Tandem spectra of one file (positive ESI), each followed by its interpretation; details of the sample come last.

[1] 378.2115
99.0439: 100 C5H7O2+
103.0390: 76 C4H7O3+
97.0646: 68 C6H9O+
131.0704: 65 C6H11O3+
133.0860: 57 C6H13O3+
360.2098: 52
274.9902: 49
115.0750: 49 C6H11O2+
123.0802: 46 C8H11O+
217.9915: 43
144.0623: 42
113.0599: 41 C6H9O2+
230.9984: 39
101.0590: 35 C5H9O2+
149.1511: 30
368.6713: 30
161.0981: 28
241.1981: 28
Tentative composition C17H32NO8+. This spectrum alone may not be enough to confirm it. Retention 2.1 min.

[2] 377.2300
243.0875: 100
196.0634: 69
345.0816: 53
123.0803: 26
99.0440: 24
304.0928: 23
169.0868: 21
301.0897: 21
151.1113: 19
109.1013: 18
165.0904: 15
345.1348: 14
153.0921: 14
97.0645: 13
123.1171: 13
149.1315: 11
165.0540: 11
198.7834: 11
Low-mass fragments fit 151.1113 C10H15O+, 123.1171 C9H15+, 123.0803 C8H11O+, 109.1013 C8H13+, 99.0440 C5H7O2+, 97.0645 C6H9O+. Retention 2.3 min.

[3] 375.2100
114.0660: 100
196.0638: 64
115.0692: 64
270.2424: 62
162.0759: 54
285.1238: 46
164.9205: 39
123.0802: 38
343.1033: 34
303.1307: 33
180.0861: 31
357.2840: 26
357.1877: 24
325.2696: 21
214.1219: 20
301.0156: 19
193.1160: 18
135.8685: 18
Low-mass fragments fit 162.0759 C6H12NO4+, 123.0802 C8H11O+, 114.0660 C4H8N3O+. Retention 2.3 min.

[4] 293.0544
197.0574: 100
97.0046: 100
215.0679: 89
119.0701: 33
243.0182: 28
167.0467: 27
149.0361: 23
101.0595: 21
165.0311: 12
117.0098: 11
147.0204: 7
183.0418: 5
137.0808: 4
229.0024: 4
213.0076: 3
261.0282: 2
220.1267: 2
Reads as inorganic or metal-containing ion. This scan alone may not settle the call. Retention 2.3 min.

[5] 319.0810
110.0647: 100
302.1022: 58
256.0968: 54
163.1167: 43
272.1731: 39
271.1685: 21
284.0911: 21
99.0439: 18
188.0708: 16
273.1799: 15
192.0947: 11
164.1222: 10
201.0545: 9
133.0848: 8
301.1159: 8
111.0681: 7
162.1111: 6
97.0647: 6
Low-mass fragments fit 99.0439 C5H7O2+, 97.0647 C6H9O+. Retention 2.4 min.

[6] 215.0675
97.0046: 100 CH6O3P+
119.0702: 38 C5H11O3+ loss of CH5O3P
101.0595: 23 C5H9O2+
215.0691: 16 precursor
137.0808: 9
168.0770: 7
165.0309: 6 C5H10O4P+ loss of CH6O2
Tentative composition C6H16O6P+. Retention 2.4 min.

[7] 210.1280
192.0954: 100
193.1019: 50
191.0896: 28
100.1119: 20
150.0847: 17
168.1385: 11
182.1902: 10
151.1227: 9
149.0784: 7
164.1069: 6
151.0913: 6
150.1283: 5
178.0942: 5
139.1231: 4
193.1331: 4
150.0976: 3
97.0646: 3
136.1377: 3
Precursor loses NH3 to 193.1019. Low-mass fragments fit 100.1119 C6H14N+. Retention 2.5 min.

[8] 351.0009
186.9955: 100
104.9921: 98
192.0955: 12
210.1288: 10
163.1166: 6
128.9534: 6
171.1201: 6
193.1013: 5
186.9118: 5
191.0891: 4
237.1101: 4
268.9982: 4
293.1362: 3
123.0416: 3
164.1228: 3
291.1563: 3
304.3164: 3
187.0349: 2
Likely salt cluster ion: C8H12O8Na5+. Retention 2.6 min.

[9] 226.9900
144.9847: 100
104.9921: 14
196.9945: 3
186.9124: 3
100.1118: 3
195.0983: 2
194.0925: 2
Reads as inorganic or metal-containing ion. Retention 2.6 min.

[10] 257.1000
257.0994: 100 precursor
159.0805: 31 C11H11O+ loss of C5H6S
131.0855: 5 C10H11+
117.0766: 3
131.0492: 2 C9H7O+
175.0342: 1
240.1958: 1
Tentative composition C16H17OS+. Retention 2.8 min.

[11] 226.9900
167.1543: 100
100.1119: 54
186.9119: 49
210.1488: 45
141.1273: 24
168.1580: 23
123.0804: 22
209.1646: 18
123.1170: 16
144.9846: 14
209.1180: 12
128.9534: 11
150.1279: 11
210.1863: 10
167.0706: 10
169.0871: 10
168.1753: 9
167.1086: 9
Reads as inorganic or metal-containing ion. This scan alone may not settle the call. Retention 2.9 min.

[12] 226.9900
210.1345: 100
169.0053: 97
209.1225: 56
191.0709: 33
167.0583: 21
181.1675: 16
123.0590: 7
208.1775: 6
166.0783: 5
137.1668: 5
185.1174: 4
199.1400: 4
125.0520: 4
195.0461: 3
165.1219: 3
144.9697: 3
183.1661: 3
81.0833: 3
Reads as inorganic or metal-containing ion. This scan alone may not settle the call. Retention 2.9 min.

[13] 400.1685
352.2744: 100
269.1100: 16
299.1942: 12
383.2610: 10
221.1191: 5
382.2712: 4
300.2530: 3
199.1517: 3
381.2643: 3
Composition C21H26N3O3S+; not identified further. This scan alone may not settle the call. Much of the strong signal is not assigned to this ion. Retention 2.9 min.

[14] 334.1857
97.0645: 100 C6H9O+
99.0439: 72 C5H7O2+
169.0859: 54 C9H13O3+
113.0596: 51 C6H9O2+
115.0753: 48 C6H11O2+
196.1330: 45 C11H18NO2+
316.1909: 41
131.0701: 38 C6H11O3+
101.0600: 33 C5H9O2+
139.0752: 29 C8H11O2+
109.0646: 28 C7H9O+
123.0797: 23 C8H11O+
214.0071: 21
111.0798: 21 C7H11O+
137.0967: 21 C9H13O+
145.0473: 21
328.0623: 17
157.0853: 15 C8H13O3+
Composition C15H28NO7+; not identified further. This scan alone may not settle the call. Retention 2.9 min.

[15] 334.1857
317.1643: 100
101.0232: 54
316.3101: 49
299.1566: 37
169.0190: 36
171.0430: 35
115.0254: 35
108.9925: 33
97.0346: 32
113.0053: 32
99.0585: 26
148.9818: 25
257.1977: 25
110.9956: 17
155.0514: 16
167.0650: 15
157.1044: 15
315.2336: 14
Tentative composition C15H28NO7+. This scan alone may not settle the call. Much of the strong signal is not assigned to this ion. Retention 2.9 min.

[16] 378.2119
330.1568: 100
97.0645: 87 C6H9O+
115.0755: 75 C6H11O2+
99.0436: 74 C5H7O2+
123.0802: 66 C8H11O+
290.1439: 52
360.2252: 45
141.0919: 44 C8H13O2+
360.2509: 42
113.0596: 42 C6H9O2+
360.1885: 38
274.2208: 32
121.1010: 31 C9H13+
288.2606: 29
107.0952: 29
126.0202: 27
Tentative composition C17H32NO8+. This scan alone may not settle the call. Retention 3.0 min.

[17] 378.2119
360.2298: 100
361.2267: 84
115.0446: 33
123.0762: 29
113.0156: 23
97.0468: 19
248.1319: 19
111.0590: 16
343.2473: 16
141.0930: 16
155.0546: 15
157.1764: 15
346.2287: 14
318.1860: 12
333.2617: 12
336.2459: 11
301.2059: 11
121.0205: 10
Tentative composition C17H32NO8+. This scan alone may not settle the call. Much of the strong signal is not assigned to this ion. Retention 3.0 min.

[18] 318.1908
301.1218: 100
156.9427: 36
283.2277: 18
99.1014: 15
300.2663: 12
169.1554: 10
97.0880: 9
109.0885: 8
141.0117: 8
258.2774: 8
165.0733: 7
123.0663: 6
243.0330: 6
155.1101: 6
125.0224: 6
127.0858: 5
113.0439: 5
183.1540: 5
Composition C15H28NO6+; not identified further. This scan alone may not settle the call. Much of the strong signal is not assigned to this ion. Retention 3.1 min.

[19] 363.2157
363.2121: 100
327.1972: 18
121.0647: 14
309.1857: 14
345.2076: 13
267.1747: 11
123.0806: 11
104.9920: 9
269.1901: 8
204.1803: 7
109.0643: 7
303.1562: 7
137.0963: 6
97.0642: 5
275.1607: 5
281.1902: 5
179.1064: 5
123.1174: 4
Precursor loses 3 H2O to 309.1857. Low-mass fragments fit 137.0963 C9H13O+, 123.0806 C8H11O+, 121.0647 C8H9O+, 109.0643 C7H9O+. Retention 3.1 min.

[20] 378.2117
99.0439: 100 C5H7O2+
97.0644: 87 C6H9O+
123.0801: 80 C8H11O+
131.0707: 56 C6H11O3+
141.0912: 56 C8H13O2+
113.0596: 53 C6H9O2+
101.0590: 52 C5H9O2+
111.0801: 46 C7H11O+
360.1779: 38 C17H28O8+•
373.7501: 37
360.2837: 35
142.0990: 35
197.0802: 35 C10H13O4+
164.1078: 35 C10H14NO+
360.1129: 32
364.6736: 29
198.0868: 27
112.8485: 25
Tentative composition C17H32NO8+. This scan alone may not settle the call. Retention 3.1 min.

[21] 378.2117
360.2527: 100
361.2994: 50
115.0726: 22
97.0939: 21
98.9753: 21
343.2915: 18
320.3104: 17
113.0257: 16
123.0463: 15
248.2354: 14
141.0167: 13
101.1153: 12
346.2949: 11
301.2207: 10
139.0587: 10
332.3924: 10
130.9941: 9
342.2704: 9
Tentative composition C17H32NO8+. This scan alone may not settle the call. Much of the strong signal is not assigned to this ion. Retention 3.2 min.

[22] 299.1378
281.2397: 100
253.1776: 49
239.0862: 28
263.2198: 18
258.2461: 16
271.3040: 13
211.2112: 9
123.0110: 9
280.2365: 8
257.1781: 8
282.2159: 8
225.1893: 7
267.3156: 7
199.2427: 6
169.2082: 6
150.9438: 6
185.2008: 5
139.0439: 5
Tentative composition C17H19N2O3+. This scan alone may not settle the call. Much of the strong signal is not assigned to this ion. Retention 3.3 min.

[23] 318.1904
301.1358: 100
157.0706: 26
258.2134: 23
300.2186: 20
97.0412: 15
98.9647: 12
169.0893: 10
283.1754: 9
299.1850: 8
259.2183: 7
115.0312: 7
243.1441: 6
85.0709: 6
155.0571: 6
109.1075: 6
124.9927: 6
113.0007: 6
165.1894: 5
Composition C15H28NO6+; not identified further. This scan alone may not settle the call. Much of the strong signal is not assigned to this ion. Retention 3.3 min.

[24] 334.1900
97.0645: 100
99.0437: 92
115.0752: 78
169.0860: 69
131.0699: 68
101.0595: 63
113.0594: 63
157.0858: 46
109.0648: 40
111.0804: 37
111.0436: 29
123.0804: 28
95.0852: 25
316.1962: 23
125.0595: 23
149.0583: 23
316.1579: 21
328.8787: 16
Low-mass fragments fit 169.0860 C9H13O3+, 157.0858 C8H13O3+, 131.0699 C6H11O3+, 125.0595 C7H9O2+, 123.0804 C8H11O+, 115.0752 C6H11O2+, 113.0594 C6H9O2+, 111.0804 C7H11O+, 111.0436 C6H7O2+, 109.0648 C7H9O+, 101.0595 C5H9O2+, 99.0437 C5H7O2+, 97.0645 C6H9O+, 95.0852 C7H11+. Retention 3.4 min.

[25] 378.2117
99.0440: 100 C5H7O2+
115.0747: 70 C6H11O2+
97.0643: 61 C6H9O+
141.0905: 53 C8H13O2+
101.0593: 50 C5H9O2+
113.0587: 44 C6H9O2+
360.1754: 39
360.2573: 38
246.2994: 35
119.0044: 34
271.7526: 34
271.9857: 32
312.9578: 28
91.9674: 25
Tentative composition C17H32NO8+. This spectrum alone may not be enough to confirm it. Retention 3.4 min.

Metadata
Mass spectrometer: LTQ Velos ETD
Study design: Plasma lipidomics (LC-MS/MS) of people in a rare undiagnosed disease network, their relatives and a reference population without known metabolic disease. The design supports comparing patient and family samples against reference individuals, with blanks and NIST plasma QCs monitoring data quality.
Run type: pooled QC
Method: LC-MS/MS lipidomics positive mode
Title: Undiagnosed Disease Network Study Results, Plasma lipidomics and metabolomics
